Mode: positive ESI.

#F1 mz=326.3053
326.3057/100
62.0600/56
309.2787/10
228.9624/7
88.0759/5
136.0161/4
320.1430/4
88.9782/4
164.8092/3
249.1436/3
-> A weak lead: NAE 18:1, C20H39NO2, [M+H]+. The spectrum may be mixed. tR 5.1 min. CE 23.
Fragment ions: 62.0600 C2H8NO+; 88.0759 C4H10NO+; 309.2787 C20H37O2+ loss of NH3; 326.3057 C20H40NO2+ (precursor)

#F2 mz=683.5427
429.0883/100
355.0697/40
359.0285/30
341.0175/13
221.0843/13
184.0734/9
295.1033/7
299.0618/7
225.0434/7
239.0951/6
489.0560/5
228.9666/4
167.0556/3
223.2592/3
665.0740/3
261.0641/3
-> Reads as siloxane background ion. The spectrum may be mixed. tR 5.2 min. CE 23.

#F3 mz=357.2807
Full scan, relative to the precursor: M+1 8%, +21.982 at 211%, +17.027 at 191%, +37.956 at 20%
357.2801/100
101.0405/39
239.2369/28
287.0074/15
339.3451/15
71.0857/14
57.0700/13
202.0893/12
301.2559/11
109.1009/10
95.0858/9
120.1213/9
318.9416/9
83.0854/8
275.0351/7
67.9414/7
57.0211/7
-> No formula scored well. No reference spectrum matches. tR 5.2 min. CE 23.

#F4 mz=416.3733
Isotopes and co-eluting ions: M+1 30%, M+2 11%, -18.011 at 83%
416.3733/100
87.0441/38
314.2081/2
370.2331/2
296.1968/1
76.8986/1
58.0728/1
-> Best ion formula, uncertain: C24H50NO4+. tR 5.2 min. CE 23.
Fragment ions: 87.0441 C4H7O2+; 416.3733 C24H50NO4+ (precursor)
Structure candidates for C24H46O4 [M+NH4]+, most likely first: Dilauroyl peroxide, CCCCCCCCCCCC(=O)OOC(=O)CCCCCCCCCCC 0.11; not listed 0.89

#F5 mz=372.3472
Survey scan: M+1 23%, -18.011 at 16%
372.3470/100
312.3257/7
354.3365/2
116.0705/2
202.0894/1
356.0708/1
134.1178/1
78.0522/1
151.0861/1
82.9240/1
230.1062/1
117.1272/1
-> Likely formula C22H45NO3 ([M+H]+, ion C22H46NO3+). tR 5.2 min. CE 23.
Fragment ions: 116.0705 C5H10NO2+; 117.1272 C7H17O+; 134.1178 C6H16NO2+; 312.3257 C20H42NO+ loss of C2H4O2; 354.3365 C22H44NO2+ loss of H2O; 372.3470 C22H46NO3+ (precursor)

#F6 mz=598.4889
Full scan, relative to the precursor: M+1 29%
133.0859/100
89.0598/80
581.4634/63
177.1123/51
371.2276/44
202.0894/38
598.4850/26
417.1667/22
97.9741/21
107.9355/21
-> Best ion formula, uncertain: C31H68NO9+. This scan alone may not settle the call. tR 5.2 min. CE 23.
Fragment ions: 371.2276 C16H35O9+; 581.4634 C31H65O9+ loss of NH3; 598.4850 C31H68NO9+ (precursor)
Structure candidates for C31H64O9 [M+NH4]+, most likely first: CCCCCCCCCCCCCCCOCCOCCOCCOCCOCCOCCOCCOCCO 0.17; not listed 0.83

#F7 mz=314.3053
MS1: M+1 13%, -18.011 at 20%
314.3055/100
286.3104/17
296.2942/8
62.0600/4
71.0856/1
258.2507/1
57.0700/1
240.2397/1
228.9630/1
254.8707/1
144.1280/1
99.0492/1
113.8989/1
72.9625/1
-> Likely formula C19H39NO2 ([M+H]+, ion C19H40NO2+). tR 5.2 min. CE 23.
Fragment ions: 57.0700 C4H9+; 62.0600 C2H8NO+; 71.0856 C5H11+; 286.3104 C18H40NO+ loss of CO; 296.2942 C19H38NO+ loss of H2O; 314.3055 C19H40NO2+ (precursor)

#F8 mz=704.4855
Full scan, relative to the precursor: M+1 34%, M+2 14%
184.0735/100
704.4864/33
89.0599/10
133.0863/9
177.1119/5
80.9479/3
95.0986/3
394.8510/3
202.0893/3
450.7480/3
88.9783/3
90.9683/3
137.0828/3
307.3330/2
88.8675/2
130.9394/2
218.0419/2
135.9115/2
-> Best ion formula, uncertain: C37H71NO9P+. This scan alone may not settle the call. tR 5.3 min. CE 23.
Fragment ions: 184.0735 C5H15NO4P+; 704.4864 C37H71NO9P+ (precursor)

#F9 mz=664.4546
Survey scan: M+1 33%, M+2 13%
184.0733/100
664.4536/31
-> Likely formula C34H66NO9P ([M+H]+, ion C34H67NO9P+). Likely class: Glycerophospholipids. This scan alone may not settle the call. tR 5.3 min. CE 23.
Fragment ions: 184.0733 C5H15NO4P+; 664.4536 C34H67NO9P+ (precursor)

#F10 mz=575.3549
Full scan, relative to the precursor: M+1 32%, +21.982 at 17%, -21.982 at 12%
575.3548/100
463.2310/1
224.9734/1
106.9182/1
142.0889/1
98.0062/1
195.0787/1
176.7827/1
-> Best ion formula, uncertain: C31H52NaO8+. tR 5.3 min. CE 23.

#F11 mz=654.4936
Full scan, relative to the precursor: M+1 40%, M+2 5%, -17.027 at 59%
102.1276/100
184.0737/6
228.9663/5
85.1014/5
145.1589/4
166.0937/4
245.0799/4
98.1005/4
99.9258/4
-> Best ion formula, uncertain: C37H68NO8+. This scan alone may not settle the call. tR 5.4 min. CE 23.
Fragment ions: 85.1014 C6H13+; 102.1276 C6H16N+; 145.1589 C9H21O+; 245.0799 C14H13O4+

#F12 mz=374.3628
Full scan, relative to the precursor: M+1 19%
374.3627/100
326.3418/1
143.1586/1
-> Best ion formula, uncertain: C22H48NO3+. This scan alone may not settle the call. tR 5.5 min. CE 23.
Fragment ions: 326.3418 C21H44NO+ loss of CH4O2; 374.3627 C22H48NO3+ (precursor)

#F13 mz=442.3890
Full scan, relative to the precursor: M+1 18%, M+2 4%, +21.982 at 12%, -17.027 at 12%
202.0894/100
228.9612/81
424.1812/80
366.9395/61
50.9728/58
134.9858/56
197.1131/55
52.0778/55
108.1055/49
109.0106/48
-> Best ion formula, uncertain: C26H52NO4+. tR 5.5 min. CE 23.

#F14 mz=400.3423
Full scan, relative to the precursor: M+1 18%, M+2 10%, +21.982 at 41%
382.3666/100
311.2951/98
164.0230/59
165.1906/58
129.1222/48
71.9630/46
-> Best ion formula, uncertain: C23H46NO4+. tR 5.6 min. CE 23.

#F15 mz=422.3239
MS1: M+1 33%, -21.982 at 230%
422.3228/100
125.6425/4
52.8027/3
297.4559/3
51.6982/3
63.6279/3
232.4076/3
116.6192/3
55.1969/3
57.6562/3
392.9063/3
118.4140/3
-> Best ion formula, uncertain: C23H45NNaO4+. Another ion of the same compound would help confirm this. tR 5.6 min. CE 23.

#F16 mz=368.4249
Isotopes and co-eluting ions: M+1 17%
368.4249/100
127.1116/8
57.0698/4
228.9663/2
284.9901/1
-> Best ion formula, uncertain: C25H54N+. This scan alone may not settle the call. tR 5.7 min. CE 23.

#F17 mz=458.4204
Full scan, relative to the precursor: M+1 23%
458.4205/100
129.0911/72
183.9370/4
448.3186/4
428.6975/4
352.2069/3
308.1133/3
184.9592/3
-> Best ion formula, uncertain: C27H56NO4+. Likely class: Fatty Acyls. tR 5.7 min. CE 23.
Fragment ions: 129.0911 C7H13O2+; 458.4205 C27H56NO4+ (precursor)

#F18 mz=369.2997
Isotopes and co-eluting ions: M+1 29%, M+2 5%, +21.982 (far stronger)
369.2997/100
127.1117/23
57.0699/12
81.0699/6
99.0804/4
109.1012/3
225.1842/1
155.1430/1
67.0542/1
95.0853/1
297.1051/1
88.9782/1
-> Best ion formula, uncertain: C22H41O4+. tR 5.8 min. CE 23.
Fragment ions: 57.0699 C4H9+; 81.0699 C6H9+; 99.0804 C6H11O+; 109.1012 C8H13+; 127.1117 C8H15O+; 155.1430 C10H19O+; 225.1842 C14H25O2+ loss of C8H16O2; 369.2997 C22H41O4+ (precursor)

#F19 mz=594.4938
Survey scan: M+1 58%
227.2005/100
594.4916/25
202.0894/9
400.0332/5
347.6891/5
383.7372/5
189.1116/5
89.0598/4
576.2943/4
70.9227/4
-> Ranked ion formulas (unconfirmed): C32H68NO8+ 0.72. If right, neutral C32H64O8, [M+NH4]+. Under C32H68NO8+: fragments: 227.2005 C14H27O2+, 189.1116 C9H17O4+. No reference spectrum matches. tR 5.9 min. CE 23.

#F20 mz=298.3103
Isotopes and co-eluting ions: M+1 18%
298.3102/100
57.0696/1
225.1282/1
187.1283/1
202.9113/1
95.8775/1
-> Ion formula C19H40NO+; adduct and structure open. tR 5.9 min. CE 23.

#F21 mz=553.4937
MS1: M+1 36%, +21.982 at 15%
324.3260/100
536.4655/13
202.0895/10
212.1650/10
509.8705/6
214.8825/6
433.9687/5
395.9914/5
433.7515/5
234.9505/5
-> Best ion formula, uncertain: C33H65N2O4+. tR 5.9 min. CE 23.
Fragment ions: 212.1650 C12H22NO2+; 324.3260 C21H42NO+; 536.4655 C33H62NO4+ loss of NH3

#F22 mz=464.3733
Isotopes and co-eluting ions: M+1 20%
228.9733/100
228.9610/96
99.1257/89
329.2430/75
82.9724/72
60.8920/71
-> Best ion formula, uncertain: C28H50NO4+. This scan alone may not settle the call. Much of the strong signal is not assigned to this ion. tR 5.9 min. CE 23.

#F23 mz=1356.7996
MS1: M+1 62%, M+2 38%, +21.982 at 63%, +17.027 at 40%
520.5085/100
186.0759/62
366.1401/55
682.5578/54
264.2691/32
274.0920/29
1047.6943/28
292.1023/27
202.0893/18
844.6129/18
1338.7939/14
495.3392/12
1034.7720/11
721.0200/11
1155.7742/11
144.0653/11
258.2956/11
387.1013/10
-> Ion formula C65H118N3O26+; adduct and structure open. tR 5.9 min. CE 23.
Fragment ions: 144.0653 C6H10NO3+; 186.0759 C8H12NO4+; 264.2691 C18H34N+; 274.0920 C11H16NO7+; 292.1023 C11H18NO8+; 366.1401 C14H24NO10+; 387.1013 C27H15O3+; 1034.7720 C56H108NO15+; 1047.6943 C54H99N2O17+

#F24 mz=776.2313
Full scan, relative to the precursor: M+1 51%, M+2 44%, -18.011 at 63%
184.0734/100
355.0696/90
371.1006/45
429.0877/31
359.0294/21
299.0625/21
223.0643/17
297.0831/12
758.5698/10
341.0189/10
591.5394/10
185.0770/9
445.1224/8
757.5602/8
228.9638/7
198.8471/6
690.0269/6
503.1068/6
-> Reads as siloxane background ion. tR 5.9 min. CE 23.

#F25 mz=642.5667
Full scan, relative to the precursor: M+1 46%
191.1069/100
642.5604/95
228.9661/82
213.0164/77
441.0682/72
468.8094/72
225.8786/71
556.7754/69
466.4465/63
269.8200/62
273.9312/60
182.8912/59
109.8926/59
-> Reads as inorganic or metal-containing ion. tR 6.0 min. CE 23.

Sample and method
Sample origin: Homo sapiens
MS platform: Thermo Orbitrap Exploris 240
Run details: time: 48 hours post infection; strain: HFF-hTERT fibroblasts; treatment: HCMV infection (TB40/E-GFP); material: cultured fibroblast cells; chromatography: Reversed phase; Phenomenex Kinetex C18 (100 x 2.1mm,2.6um)
Data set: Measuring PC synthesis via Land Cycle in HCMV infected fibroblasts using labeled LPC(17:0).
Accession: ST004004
